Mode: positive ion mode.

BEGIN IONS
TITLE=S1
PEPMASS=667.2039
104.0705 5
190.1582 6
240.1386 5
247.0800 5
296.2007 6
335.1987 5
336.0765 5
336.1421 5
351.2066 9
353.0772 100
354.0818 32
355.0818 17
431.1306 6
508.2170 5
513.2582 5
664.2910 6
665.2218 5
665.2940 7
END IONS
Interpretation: Ion formula probably C32H36NaO14+. This scan alone may not settle the call. Estimated probability 0.73. RT 5.4 min.

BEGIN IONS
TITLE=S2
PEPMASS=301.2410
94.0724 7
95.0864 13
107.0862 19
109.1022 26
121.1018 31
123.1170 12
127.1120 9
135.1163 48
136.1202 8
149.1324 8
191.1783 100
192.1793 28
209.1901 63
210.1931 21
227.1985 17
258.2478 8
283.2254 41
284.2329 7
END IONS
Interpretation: Ion C17H33O4+, likely [M+H]+ of C17H32O4; structure open. Class: Glycerolipids. Estimated probability 0.81. RT 6.0 min.
Annotated peaks: 283.2254: C17H31O3+ (loss of H2O); 227.1985: C14H27O2+ (loss of C3H6O2); 209.1901: C14H25O+ (loss of C3H8O3); 191.1783: C14H23+; 149.1324: C11H17+; 135.1163: C10H15+; 127.1120: C8H15O+; 123.1170: C9H15+; 121.1018: C9H13+; 109.1022: C8H13+; 107.0862: C8H11+; 95.0864: C7H11+

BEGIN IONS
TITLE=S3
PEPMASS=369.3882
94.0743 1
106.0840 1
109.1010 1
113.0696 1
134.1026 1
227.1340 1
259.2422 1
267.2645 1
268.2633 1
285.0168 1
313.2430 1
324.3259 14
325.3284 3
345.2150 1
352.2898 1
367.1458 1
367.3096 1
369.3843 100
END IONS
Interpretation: [M+H]+ of C23H48N2O; probably Stearamidopropyl dimethylamine, CCCCCCCCCCCCCCCCCC(=O)NCCCN(C)C or a near isomer. Class: Fatty Acyls. Estimated probability 0.75. RT 6.3 min.
Annotated peaks: 369.3843: precursor; 324.3259: C21H42NO+ (loss of C2H7N); 268.2633: C17H34NO+; 267.2645: C18H35O+; 109.1010: C8H13+
Ranked candidates for C23H48N2O [M+H]+: Stearamidopropyl dimethylamine, CCCCCCCCCCCCCCCCCC(=O)NCCCN(C)C 75%; something else 25%

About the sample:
Species: Homo sapiens
MS platform: maXis
Run details: material: skin swab
Data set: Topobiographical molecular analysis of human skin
